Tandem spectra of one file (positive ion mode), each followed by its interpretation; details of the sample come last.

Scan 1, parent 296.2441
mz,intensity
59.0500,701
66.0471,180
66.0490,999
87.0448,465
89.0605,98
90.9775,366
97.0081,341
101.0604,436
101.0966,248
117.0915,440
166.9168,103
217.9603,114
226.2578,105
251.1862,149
Ion formula probably C14H34NO5+. The call may need more than this one scan. The spectrum may be mixed. RT 2018 s. CE 27.5.
Candidates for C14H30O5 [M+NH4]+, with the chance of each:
1-[2-[2-[2-(2-ethoxyethoxy)ethoxy]ethoxy]ethoxy]butane, CCCCOCCOCCOCCOCCOCC (0.35)
other (0.65)
Peak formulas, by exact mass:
251.1862: C12H27O5+ (loss of C2H7N)
117.0915: C6H13O2+
101.0966: C6H13O+
101.0604: C5H9O2+
89.0605: C4H9O2+
87.0448: C4H7O2+
59.0500: C3H7O+

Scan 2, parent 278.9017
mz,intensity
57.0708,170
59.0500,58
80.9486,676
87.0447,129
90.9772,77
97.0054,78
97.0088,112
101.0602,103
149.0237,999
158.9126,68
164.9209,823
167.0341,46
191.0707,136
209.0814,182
No annotation. The spectrum may be mixed. RT 2019 s. CE 27.5.

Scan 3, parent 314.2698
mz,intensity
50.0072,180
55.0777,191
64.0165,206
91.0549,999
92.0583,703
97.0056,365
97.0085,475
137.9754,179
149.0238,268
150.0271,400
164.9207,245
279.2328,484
Tentatively the lipid FA 18:2;O (C18H32O3, [M+NH4]+). Much of the strong signal is not assigned to this ion. The spectrum may be mixed. RT 2020 s. CE 27.5.

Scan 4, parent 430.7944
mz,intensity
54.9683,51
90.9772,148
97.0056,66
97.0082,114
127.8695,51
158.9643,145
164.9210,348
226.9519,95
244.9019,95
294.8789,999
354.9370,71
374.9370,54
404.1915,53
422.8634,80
Reads as inorganic or metal-containing ion. The spectrum may be mixed. RT 2020 s. CE 27.5.

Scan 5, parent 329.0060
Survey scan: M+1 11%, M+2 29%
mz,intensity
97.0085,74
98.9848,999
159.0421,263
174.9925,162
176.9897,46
Ion formula probably C9H19Cl3O4P+. What was isolated is the M+2 isotope of that ion. RT 2021 s. CE 27.5.

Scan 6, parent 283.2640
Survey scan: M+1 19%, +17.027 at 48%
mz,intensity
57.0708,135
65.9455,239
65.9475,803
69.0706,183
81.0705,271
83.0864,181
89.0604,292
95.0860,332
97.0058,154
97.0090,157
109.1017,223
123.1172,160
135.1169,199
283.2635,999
C18H35O2+; most likely C18H34O2 as [M+H]+. No structure assigned. RT 2022 s. CE 27.5.
Peak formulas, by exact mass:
283.2635: C18H35O2+ (precursor)
135.1169: C10H15+
123.1172: C9H15+
109.1017: C8H13+
95.0860: C7H11+
83.0864: C6H11+
81.0705: C6H9+
69.0706: C5H9+
57.0708: C4H9+

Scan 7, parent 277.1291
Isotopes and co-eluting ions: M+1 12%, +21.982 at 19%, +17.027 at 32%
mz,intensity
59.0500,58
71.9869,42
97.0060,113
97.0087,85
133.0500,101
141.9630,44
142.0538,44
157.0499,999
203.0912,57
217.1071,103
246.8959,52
[M+H]+ of C12H20O7, probably Triethyl citrate, CCOC(=O)CC(O)(CC(=O)OCC)C(=O)OCC. Likely class: Carboxylic acids and derivatives. RT 2023 s. CE 27.5.
Candidates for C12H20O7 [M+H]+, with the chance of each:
Triethyl citrate, CCOC(=O)CC(O)(CC(=O)OCC)C(=O)OCC (0.83)
other (0.17)
Peak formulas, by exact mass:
217.1071: C10H17O5+ (loss of C2H4O2)
157.0499: C7H9O4+
133.0500: C5H9O4+
59.0500: C3H7O+

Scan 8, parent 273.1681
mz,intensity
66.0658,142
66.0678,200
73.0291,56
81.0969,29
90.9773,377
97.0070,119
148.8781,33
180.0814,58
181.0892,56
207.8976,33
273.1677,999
Ion formula probably C12H26NaO5+. Another ion of the same compound would help confirm this. The spectrum may be mixed. RT 2024 s. CE 27.5.

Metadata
Organism: Homo sapiens
MS platform: Thermo Q Exactive Orbitrap
Treatment: adipogenic differentiation cocktail
Time: day 6
Extract: hexane phase
Method: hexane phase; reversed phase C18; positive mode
Material: Adipocyte spheroids
Strain: TERT-hWA
Study: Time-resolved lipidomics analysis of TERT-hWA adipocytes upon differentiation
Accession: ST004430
